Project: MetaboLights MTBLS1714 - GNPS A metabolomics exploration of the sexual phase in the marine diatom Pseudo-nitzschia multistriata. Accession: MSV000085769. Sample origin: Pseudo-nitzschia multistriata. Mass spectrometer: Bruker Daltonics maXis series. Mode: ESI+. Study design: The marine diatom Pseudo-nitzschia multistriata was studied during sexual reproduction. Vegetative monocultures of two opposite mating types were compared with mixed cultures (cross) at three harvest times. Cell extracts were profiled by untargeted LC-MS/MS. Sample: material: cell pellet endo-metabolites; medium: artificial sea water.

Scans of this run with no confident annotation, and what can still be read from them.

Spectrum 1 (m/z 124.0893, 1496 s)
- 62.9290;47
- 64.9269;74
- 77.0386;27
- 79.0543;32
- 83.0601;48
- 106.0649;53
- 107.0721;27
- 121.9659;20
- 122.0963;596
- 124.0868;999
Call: By mass alone: 79.0543 C6H7+.

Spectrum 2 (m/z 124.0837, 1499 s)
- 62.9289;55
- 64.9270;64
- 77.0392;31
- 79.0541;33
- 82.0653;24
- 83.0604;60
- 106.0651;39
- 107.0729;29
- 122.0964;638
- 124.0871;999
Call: Unassigned.

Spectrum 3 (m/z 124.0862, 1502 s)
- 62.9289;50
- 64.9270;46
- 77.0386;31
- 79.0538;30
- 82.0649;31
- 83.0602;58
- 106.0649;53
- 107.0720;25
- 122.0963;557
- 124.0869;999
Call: By mass alone: 83.0602 C4H7N2+, 82.0649 C5H8N+, 79.0538 C6H7+, 77.0386 C6H5+.

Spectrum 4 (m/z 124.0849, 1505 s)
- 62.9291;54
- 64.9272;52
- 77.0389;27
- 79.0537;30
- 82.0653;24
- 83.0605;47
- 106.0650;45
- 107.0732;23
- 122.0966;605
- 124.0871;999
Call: Not annotated.

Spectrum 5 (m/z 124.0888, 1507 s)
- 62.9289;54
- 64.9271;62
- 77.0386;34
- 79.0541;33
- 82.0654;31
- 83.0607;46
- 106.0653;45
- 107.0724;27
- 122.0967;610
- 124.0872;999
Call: By mass alone: 83.0607 C4H7N2+, 82.0654 C5H8N+, 79.0541 C6H7+, 77.0386 C6H5+.

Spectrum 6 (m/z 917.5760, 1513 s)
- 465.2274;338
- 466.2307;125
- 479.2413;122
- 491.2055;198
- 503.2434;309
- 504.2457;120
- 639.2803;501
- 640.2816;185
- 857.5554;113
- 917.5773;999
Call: Best ion formula, uncertain: C56H77N4O7+. Confidence 0.71.
Ranked candidates for C56H76N4O7 [M+H]+: C=Cc1c(C)c2cc3nc(c4c5nc(cc6[nH]c(cc1[nH]2)c(C)c6CC)C(C)=C5C(=O)OC4(OC)C(=O)OC)C(CCC(=O)OCC=C(C)CCCC(C)CCCC(C)CCCC(C)C)C3C (49%); C=Cc1c2[nH]c(c1C)C=C1N=C(C(=C(O)C(=O)OC)C3=NC(=CC4=NC(=C2)C(C)=C4CC)C(C)=C3C(=O)OC)C(CCC(=O)OCC=C(C)CCCC(C)CCCC(C)CCCC(C)C)C1C (4%); not listed (47%)
Peak assignments: m/z 917.5773 C56H77N4O7+ precursor; m/z 857.5554 C54H73N4O5+; m/z 639.2803 C36H39N4O7+

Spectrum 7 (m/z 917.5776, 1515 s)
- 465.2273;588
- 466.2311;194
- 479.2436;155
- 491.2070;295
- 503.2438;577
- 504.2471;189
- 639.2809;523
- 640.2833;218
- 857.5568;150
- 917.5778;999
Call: Best ion formula, uncertain: C56H77N4O7+. Confidence 0.71.
Ranked candidates for C56H76N4O7 [M+H]+: C=Cc1c(C)c2cc3nc(c4c5nc(cc6[nH]c(cc1[nH]2)c(C)c6CC)C(C)=C5C(=O)OC4(OC)C(=O)OC)C(CCC(=O)OCC=C(C)CCCC(C)CCCC(C)CCCC(C)C)C3C (49%); C=Cc1c2[nH]c(c1C)C=C1N=C(C(=C(O)C(=O)OC)C3=NC(=CC4=NC(=C2)C(C)=C4CC)C(C)=C3C(=O)OC)C(CCC(=O)OCC=C(C)CCCC(C)CCCC(C)CCCC(C)C)C1C (4%); not listed (47%)
Peak assignments: m/z 917.5778 C56H77N4O7+ precursor; m/z 857.5568 C54H73N4O5+; m/z 639.2809 C36H39N4O7+

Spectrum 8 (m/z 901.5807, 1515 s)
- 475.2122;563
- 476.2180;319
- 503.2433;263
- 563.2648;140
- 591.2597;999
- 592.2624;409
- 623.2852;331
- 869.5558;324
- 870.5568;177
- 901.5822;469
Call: Best ion formula, uncertain: C56H77N4O6+. Confidence 0.53.
Ranked candidates for C56H76N4O6 [M+H]+: C=CC1=C(C)C2=NC1=CC1=NC(=CC3=C(C)C4=C(O)C(OC)(C(=O)OC)C(=C5NC(=C2)C(C)C5CCC(=O)OCC=C(C)CCCC(C)CCCC(C)CCCC(C)C)C4=N3)C(CC)=C1C (8%); CCC1=C(C)C2=NC1=CC1=C(C)C3=C(O)C(C(=O)OC)C(=C4NC(=CC5=NC(=C2)C(C(C)=O)=C5C)C(C)C4CCC(=O)OCCC=C(C)CCCC(C)CCCC(C)CCCC(C)C)C3=N1 (5%); not listed (87%)
Peak assignments: m/z 901.5822 C56H77N4O6+ precursor; m/z 869.5558 C55H73N4O5+; m/z 623.2852 C36H39N4O6+; m/z 591.2597 C35H35N4O5+; m/z 563.2648 C34H35N4O4+; m/z 476.2180 C27H30N3O5+

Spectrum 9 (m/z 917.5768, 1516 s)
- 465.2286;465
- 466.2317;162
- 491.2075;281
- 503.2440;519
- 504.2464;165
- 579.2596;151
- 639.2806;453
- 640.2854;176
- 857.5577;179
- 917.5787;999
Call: Best ion formula, uncertain: C56H77N4O7+. Confidence 0.71.
Ranked candidates for C56H76N4O7 [M+H]+: C=Cc1c(C)c2cc3nc(c4c5nc(cc6[nH]c(cc1[nH]2)c(C)c6CC)C(C)=C5C(=O)OC4(OC)C(=O)OC)C(CCC(=O)OCC=C(C)CCCC(C)CCCC(C)CCCC(C)C)C3C (49%); C=Cc1c2[nH]c(c1C)C=C1N=C(C(=C(O)C(=O)OC)C3=NC(=CC4=NC(=C2)C(C)=C4CC)C(C)=C3C(=O)OC)C(CCC(=O)OCC=C(C)CCCC(C)CCCC(C)CCCC(C)C)C1C (4%); not listed (47%)
Peak assignments: m/z 917.5787 C56H77N4O7+ precursor; m/z 857.5577 C54H73N4O5+; m/z 639.2806 C36H39N4O7+; m/z 579.2596 C34H35N4O5+

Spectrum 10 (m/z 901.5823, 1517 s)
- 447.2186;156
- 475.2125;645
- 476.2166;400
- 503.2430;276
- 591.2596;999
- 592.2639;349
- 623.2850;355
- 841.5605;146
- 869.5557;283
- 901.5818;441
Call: Best ion formula, uncertain: C56H77N4O6+. Confidence 0.53.
Ranked candidates for C56H76N4O6 [M+H]+: C=CC1=C(C)C2=NC1=CC1=NC(=CC3=C(C)C4=C(O)C(OC)(C(=O)OC)C(=C5NC(=C2)C(C)C5CCC(=O)OCC=C(C)CCCC(C)CCCC(C)CCCC(C)C)C4=N3)C(CC)=C1C (8%); CCC1=C(C)C2=NC1=CC1=C(C)C3=C(O)C(C(=O)OC)C(=C4NC(=CC5=NC(=C2)C(C(C)=O)=C5C)C(C)C4CCC(=O)OCCC=C(C)CCCC(C)CCCC(C)CCCC(C)C)C3=N1 (5%); not listed (87%)
Peak assignments: m/z 901.5818 C56H77N4O6+ precursor; m/z 869.5557 C55H73N4O5+; m/z 841.5605 C54H73N4O4+; m/z 623.2850 C36H39N4O6+; m/z 591.2596 C35H35N4O5+; m/z 476.2166 C27H30N3O5+

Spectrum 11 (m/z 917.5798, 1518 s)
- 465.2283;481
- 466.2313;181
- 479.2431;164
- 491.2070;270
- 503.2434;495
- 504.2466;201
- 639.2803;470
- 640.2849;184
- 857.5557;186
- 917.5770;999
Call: Best ion formula, uncertain: C56H77N4O7+. Confidence 0.71.
Ranked candidates for C56H76N4O7 [M+H]+: C=Cc1c(C)c2cc3nc(c4c5nc(cc6[nH]c(cc1[nH]2)c(C)c6CC)C(C)=C5C(=O)OC4(OC)C(=O)OC)C(CCC(=O)OCC=C(C)CCCC(C)CCCC(C)CCCC(C)C)C3C (49%); C=Cc1c2[nH]c(c1C)C=C1N=C(C(=C(O)C(=O)OC)C3=NC(=CC4=NC(=C2)C(C)=C4CC)C(C)=C3C(=O)OC)C(CCC(=O)OCC=C(C)CCCC(C)CCCC(C)CCCC(C)C)C1C (4%); not listed (47%)
Peak assignments: m/z 917.5770 C56H77N4O7+ precursor; m/z 857.5557 C54H73N4O5+; m/z 639.2803 C36H39N4O7+

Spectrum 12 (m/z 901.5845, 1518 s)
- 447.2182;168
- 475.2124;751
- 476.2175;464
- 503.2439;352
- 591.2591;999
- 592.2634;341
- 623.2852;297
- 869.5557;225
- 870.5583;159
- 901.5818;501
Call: Best ion formula, uncertain: C56H77N4O6+. Confidence 0.53.
Ranked candidates for C56H76N4O6 [M+H]+: C=CC1=C(C)C2=NC1=CC1=NC(=CC3=C(C)C4=C(O)C(OC)(C(=O)OC)C(=C5NC(=C2)C(C)C5CCC(=O)OCC=C(C)CCCC(C)CCCC(C)CCCC(C)C)C4=N3)C(CC)=C1C (8%); CCC1=C(C)C2=NC1=CC1=C(C)C3=C(O)C(C(=O)OC)C(=C4NC(=CC5=NC(=C2)C(C(C)=O)=C5C)C(C)C4CCC(=O)OCCC=C(C)CCCC(C)CCCC(C)CCCC(C)C)C3=N1 (5%); not listed (87%)
Peak assignments: m/z 901.5818 C56H77N4O6+ precursor; m/z 869.5557 C55H73N4O5+; m/z 623.2852 C36H39N4O6+; m/z 591.2591 C35H35N4O5+; m/z 476.2175 C27H30N3O5+

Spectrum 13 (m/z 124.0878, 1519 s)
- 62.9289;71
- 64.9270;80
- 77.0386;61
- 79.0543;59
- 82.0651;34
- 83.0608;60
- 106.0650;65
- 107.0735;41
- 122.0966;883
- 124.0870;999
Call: Best ion formula, uncertain: C6H10N3+. This spectrum alone may not be enough to confirm it.

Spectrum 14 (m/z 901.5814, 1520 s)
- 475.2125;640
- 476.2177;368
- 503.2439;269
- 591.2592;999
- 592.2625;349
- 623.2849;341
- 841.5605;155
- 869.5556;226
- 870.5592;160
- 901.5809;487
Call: Best ion formula, uncertain: C56H77N4O6+. Confidence 0.53.
Ranked candidates for C56H76N4O6 [M+H]+: C=CC1=C(C)C2=NC1=CC1=NC(=CC3=C(C)C4=C(O)C(OC)(C(=O)OC)C(=C5NC(=C2)C(C)C5CCC(=O)OCC=C(C)CCCC(C)CCCC(C)CCCC(C)C)C4=N3)C(CC)=C1C (8%); CCC1=C(C)C2=NC1=CC1=C(C)C3=C(O)C(C(=O)OC)C(=C4NC(=CC5=NC(=C2)C(C(C)=O)=C5C)C(C)C4CCC(=O)OCCC=C(C)CCCC(C)CCCC(C)CCCC(C)C)C3=N1 (5%); not listed (87%)
Peak assignments: m/z 901.5809 C56H77N4O6+ precursor; m/z 869.5556 C55H73N4O5+; m/z 841.5605 C54H73N4O4+; m/z 623.2849 C36H39N4O6+; m/z 591.2592 C35H35N4O5+; m/z 476.2177 C27H30N3O5+

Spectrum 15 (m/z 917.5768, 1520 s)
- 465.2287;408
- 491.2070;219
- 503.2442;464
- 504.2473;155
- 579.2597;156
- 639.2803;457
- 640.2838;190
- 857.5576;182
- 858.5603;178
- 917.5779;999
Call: Best ion formula, uncertain: C56H77N4O7+. Confidence 0.71.
Ranked candidates for C56H76N4O7 [M+H]+: C=Cc1c(C)c2cc3nc(c4c5nc(cc6[nH]c(cc1[nH]2)c(C)c6CC)C(C)=C5C(=O)OC4(OC)C(=O)OC)C(CCC(=O)OCC=C(C)CCCC(C)CCCC(C)CCCC(C)C)C3C (49%); C=Cc1c2[nH]c(c1C)C=C1N=C(C(=C(O)C(=O)OC)C3=NC(=CC4=NC(=C2)C(C)=C4CC)C(C)=C3C(=O)OC)C(CCC(=O)OCC=C(C)CCCC(C)CCCC(C)CCCC(C)C)C1C (4%); not listed (47%)
Peak assignments: m/z 917.5779 C56H77N4O7+ precursor; m/z 858.5603 C55H74N2O6+•; m/z 857.5576 C54H73N4O5+; m/z 639.2803 C36H39N4O7+; m/z 579.2597 C34H35N4O5+

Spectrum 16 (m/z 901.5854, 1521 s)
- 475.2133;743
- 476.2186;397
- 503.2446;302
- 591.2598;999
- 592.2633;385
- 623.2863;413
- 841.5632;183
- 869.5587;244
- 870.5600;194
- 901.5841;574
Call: Losses from the precursor: CH4O to 869.5587, C2H4O2 to 841.5632.

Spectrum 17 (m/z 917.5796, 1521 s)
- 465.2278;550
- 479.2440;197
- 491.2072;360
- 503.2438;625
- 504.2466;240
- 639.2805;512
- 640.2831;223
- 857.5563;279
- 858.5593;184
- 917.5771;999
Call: Best ion formula, uncertain: C56H77N4O7+. Confidence 0.71.
Ranked candidates for C56H76N4O7 [M+H]+: C=Cc1c(C)c2cc3nc(c4c5nc(cc6[nH]c(cc1[nH]2)c(C)c6CC)C(C)=C5C(=O)OC4(OC)C(=O)OC)C(CCC(=O)OCC=C(C)CCCC(C)CCCC(C)CCCC(C)C)C3C (49%); C=Cc1c2[nH]c(c1C)C=C1N=C(C(=C(O)C(=O)OC)C3=NC(=CC4=NC(=C2)C(C)=C4CC)C(C)=C3C(=O)OC)C(CCC(=O)OCC=C(C)CCCC(C)CCCC(C)CCCC(C)C)C1C (4%); not listed (47%)
Peak assignments: m/z 917.5771 C56H77N4O7+ precursor; m/z 858.5593 C55H74N2O6+•; m/z 857.5563 C54H73N4O5+; m/z 639.2805 C36H39N4O7+

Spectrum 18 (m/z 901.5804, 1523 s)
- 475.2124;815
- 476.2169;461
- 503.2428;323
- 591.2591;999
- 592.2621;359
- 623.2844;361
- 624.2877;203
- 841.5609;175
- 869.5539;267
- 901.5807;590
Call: Best ion formula, uncertain: C56H77N4O6+. Confidence 0.53.
Ranked candidates for C56H76N4O6 [M+H]+: C=CC1=C(C)C2=NC1=CC1=NC(=CC3=C(C)C4=C(O)C(OC)(C(=O)OC)C(=C5NC(=C2)C(C)C5CCC(=O)OCC=C(C)CCCC(C)CCCC(C)CCCC(C)C)C4=N3)C(CC)=C1C (8%); CCC1=C(C)C2=NC1=CC1=C(C)C3=C(O)C(C(=O)OC)C(=C4NC(=CC5=NC(=C2)C(C(C)=O)=C5C)C(C)C4CCC(=O)OCCC=C(C)CCCC(C)CCCC(C)CCCC(C)C)C3=N1 (5%); not listed (87%)
Peak assignments: m/z 901.5807 C56H77N4O6+ precursor; m/z 841.5609 C54H73N4O4+; m/z 623.2844 C36H39N4O6+; m/z 591.2591 C35H35N4O5+; m/z 476.2169 C27H30N3O5+

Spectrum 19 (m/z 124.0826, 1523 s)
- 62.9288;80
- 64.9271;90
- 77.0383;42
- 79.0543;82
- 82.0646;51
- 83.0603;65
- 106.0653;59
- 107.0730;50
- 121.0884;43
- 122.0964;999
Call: Unassigned.

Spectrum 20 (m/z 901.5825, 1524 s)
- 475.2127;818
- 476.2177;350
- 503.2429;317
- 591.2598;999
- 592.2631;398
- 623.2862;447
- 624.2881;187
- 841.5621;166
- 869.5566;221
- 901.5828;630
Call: Best ion formula, uncertain: C56H77N4O6+. Confidence 0.53.
Ranked candidates for C56H76N4O6 [M+H]+: C=CC1=C(C)C2=NC1=CC1=NC(=CC3=C(C)C4=C(O)C(OC)(C(=O)OC)C(=C5NC(=C2)C(C)C5CCC(=O)OCC=C(C)CCCC(C)CCCC(C)CCCC(C)C)C4=N3)C(CC)=C1C (8%); CCC1=C(C)C2=NC1=CC1=C(C)C3=C(O)C(C(=O)OC)C(=C4NC(=CC5=NC(=C2)C(C(C)=O)=C5C)C(C)C4CCC(=O)OCCC=C(C)CCCC(C)CCCC(C)CCCC(C)C)C3=N1 (5%); not listed (87%)
Peak assignments: m/z 901.5828 C56H77N4O6+ precursor; m/z 869.5566 C55H73N4O5+; m/z 841.5621 C54H73N4O4+; m/z 623.2862 C36H39N4O6+; m/z 591.2598 C35H35N4O5+

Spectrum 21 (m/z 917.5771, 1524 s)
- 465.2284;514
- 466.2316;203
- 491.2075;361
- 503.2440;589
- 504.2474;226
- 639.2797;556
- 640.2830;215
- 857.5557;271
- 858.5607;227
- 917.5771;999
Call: Likely formula C56H76N4O7 ([M+H]+, ion C56H77N4O7+). Confidence 0.70.
Ranked candidates for C56H76N4O7 [M+H]+: C=Cc1c(C)c2cc3nc(c4c5nc(cc6[nH]c(cc1[nH]2)c(C)c6CC)C(C)=C5C(=O)OC4(OC)C(=O)OC)C(CCC(=O)OCC=C(C)CCCC(C)CCCC(C)CCCC(C)C)C3C (49%); C=Cc1c2[nH]c(c1C)C=C1N=C(C(=C(O)C(=O)OC)C3=NC(=CC4=NC(=C2)C(C)=C4CC)C(C)=C3C(=O)OC)C(CCC(=O)OCC=C(C)CCCC(C)CCCC(C)CCCC(C)C)C1C (4%); not listed (47%)
Peak assignments: m/z 917.5771 C56H77N4O7+ precursor; m/z 857.5557 C54H73N4O5+; m/z 639.2797 C36H39N4O7+

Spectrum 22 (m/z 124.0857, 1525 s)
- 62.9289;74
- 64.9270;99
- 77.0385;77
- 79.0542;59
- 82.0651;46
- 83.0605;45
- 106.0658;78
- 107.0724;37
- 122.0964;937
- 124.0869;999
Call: By mass alone: 79.0542 C6H7+, 77.0385 C6H5+.

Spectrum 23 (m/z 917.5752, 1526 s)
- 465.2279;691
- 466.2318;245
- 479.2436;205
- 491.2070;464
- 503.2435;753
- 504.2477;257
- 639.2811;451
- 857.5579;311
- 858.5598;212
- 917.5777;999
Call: Likely formula C56H76N4O7 ([M+H]+, ion C56H77N4O7+). Confidence 0.71.
Ranked candidates for C56H76N4O7 [M+H]+: C=Cc1c(C)c2cc3nc(c4c5nc(cc6[nH]c(cc1[nH]2)c(C)c6CC)C(C)=C5C(=O)OC4(OC)C(=O)OC)C(CCC(=O)OCC=C(C)CCCC(C)CCCC(C)CCCC(C)C)C3C (49%); C=Cc1c2[nH]c(c1C)C=C1N=C(C(=C(O)C(=O)OC)C3=NC(=CC4=NC(=C2)C(C)=C4CC)C(C)=C3C(=O)OC)C(CCC(=O)OCC=C(C)CCCC(C)CCCC(C)CCCC(C)C)C1C (4%); not listed (47%)
Peak assignments: m/z 917.5777 C56H77N4O7+ precursor; m/z 858.5598 C55H74N2O6+•; m/z 857.5579 C54H73N4O5+; m/z 639.2811 C36H39N4O7+

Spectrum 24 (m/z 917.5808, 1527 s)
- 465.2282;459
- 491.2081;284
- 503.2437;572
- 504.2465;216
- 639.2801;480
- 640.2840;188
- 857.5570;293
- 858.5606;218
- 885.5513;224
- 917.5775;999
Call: Likely formula C56H76N4O7 ([M+H]+, ion C56H77N4O7+). Confidence 0.71.
Ranked candidates for C56H76N4O7 [M+H]+: C=Cc1c(C)c2cc3nc(c4c5nc(cc6[nH]c(cc1[nH]2)c(C)c6CC)C(C)=C5C(=O)OC4(OC)C(=O)OC)C(CCC(=O)OCC=C(C)CCCC(C)CCCC(C)CCCC(C)C)C3C (49%); C=Cc1c2[nH]c(c1C)C=C1N=C(C(=C(O)C(=O)OC)C3=NC(=CC4=NC(=C2)C(C)=C4CC)C(C)=C3C(=O)OC)C(CCC(=O)OCC=C(C)CCCC(C)CCCC(C)CCCC(C)C)C1C (4%); not listed (47%)
Peak assignments: m/z 917.5775 C56H77N4O7+ precursor; m/z 885.5513 C55H73N4O6+; m/z 857.5570 C54H73N4O5+; m/z 639.2801 C36H39N4O7+

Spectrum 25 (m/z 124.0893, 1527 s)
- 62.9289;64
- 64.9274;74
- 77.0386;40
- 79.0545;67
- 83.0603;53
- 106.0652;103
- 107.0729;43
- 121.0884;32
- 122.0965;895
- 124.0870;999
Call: By mass alone: 79.0545 C6H7+.

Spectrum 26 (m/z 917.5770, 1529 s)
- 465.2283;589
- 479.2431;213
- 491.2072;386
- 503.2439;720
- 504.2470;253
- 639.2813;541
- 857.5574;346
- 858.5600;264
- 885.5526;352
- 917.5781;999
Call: Likely formula C56H76N4O7 ([M+H]+, ion C56H77N4O7+). Confidence 0.71.
Ranked candidates for C56H76N4O7 [M+H]+: C=Cc1c(C)c2cc3nc(c4c5nc(cc6[nH]c(cc1[nH]2)c(C)c6CC)C(C)=C5C(=O)OC4(OC)C(=O)OC)C(CCC(=O)OCC=C(C)CCCC(C)CCCC(C)CCCC(C)C)C3C (49%); C=Cc1c2[nH]c(c1C)C=C1N=C(C(=C(O)C(=O)OC)C3=NC(=CC4=NC(=C2)C(C)=C4CC)C(C)=C3C(=O)OC)C(CCC(=O)OCC=C(C)CCCC(C)CCCC(C)CCCC(C)C)C1C (4%); not listed (47%)
Peak assignments: m/z 917.5781 C56H77N4O7+ precursor; m/z 885.5526 C55H73N4O6+; m/z 858.5600 C55H74N2O6+•; m/z 857.5574 C54H73N4O5+; m/z 639.2813 C36H39N4O7+

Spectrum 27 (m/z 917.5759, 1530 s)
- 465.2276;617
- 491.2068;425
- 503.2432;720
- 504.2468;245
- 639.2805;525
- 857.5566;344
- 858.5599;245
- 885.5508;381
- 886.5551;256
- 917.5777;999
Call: Likely formula C56H76N4O7 ([M+H]+, ion C56H77N4O7+). Confidence 0.71.
Ranked candidates for C56H76N4O7 [M+H]+: C=Cc1c(C)c2cc3nc(c4c5nc(cc6[nH]c(cc1[nH]2)c(C)c6CC)C(C)=C5C(=O)OC4(OC)C(=O)OC)C(CCC(=O)OCC=C(C)CCCC(C)CCCC(C)CCCC(C)C)C3C (49%); C=Cc1c2[nH]c(c1C)C=C1N=C(C(=C(O)C(=O)OC)C3=NC(=CC4=NC(=C2)C(C)=C4CC)C(C)=C3C(=O)OC)C(CCC(=O)OCC=C(C)CCCC(C)CCCC(C)CCCC(C)C)C1C (4%); not listed (47%)
Peak assignments: m/z 917.5777 C56H77N4O7+ precursor; m/z 885.5508 C55H73N4O6+; m/z 858.5599 C55H74N2O6+•; m/z 857.5566 C54H73N4O5+; m/z 639.2805 C36H39N4O7+

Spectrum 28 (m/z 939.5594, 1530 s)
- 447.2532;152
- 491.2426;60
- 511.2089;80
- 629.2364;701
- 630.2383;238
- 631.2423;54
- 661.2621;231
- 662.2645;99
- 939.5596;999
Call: Best ion formula, uncertain: C56H76N4NaO7+. Another ion of the same compound would help confirm this. Confidence 0.69.
Peak assignments: m/z 939.5596 C56H76N4NaO7+ precursor; m/z 661.2621 C36H38N4NaO7+; m/z 629.2364 C35H34N4NaO6+

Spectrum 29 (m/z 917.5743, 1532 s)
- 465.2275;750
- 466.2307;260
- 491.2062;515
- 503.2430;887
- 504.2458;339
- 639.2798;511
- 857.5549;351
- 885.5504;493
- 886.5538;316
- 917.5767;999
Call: Likely formula C56H76N4O7 ([M+H]+, ion C56H77N4O7+). Confidence 0.71.
Ranked candidates for C56H76N4O7 [M+H]+: C=Cc1c(C)c2cc3nc(c4c5nc(cc6[nH]c(cc1[nH]2)c(C)c6CC)C(C)=C5C(=O)OC4(OC)C(=O)OC)C(CCC(=O)OCC=C(C)CCCC(C)CCCC(C)CCCC(C)C)C3C (49%); C=Cc1c2[nH]c(c1C)C=C1N=C(C(=C(O)C(=O)OC)C3=NC(=CC4=NC(=C2)C(C)=C4CC)C(C)=C3C(=O)OC)C(CCC(=O)OCC=C(C)CCCC(C)CCCC(C)CCCC(C)C)C1C (4%); not listed (47%)
Peak assignments: m/z 917.5767 C56H77N4O7+ precursor; m/z 885.5504 C55H73N4O6+; m/z 857.5549 C54H73N4O5+; m/z 639.2798 C36H39N4O7+

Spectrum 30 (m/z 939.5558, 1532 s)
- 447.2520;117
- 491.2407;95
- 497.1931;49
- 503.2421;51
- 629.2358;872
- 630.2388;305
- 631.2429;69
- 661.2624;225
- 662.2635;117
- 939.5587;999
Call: Best ion formula, uncertain: C56H76N4NaO7+. Another ion of the same compound would help confirm this. Confidence 0.50.
Peak assignments: m/z 939.5587 C56H76N4NaO7+ precursor; m/z 661.2624 C36H38N4NaO7+; m/z 629.2358 C35H34N4NaO6+
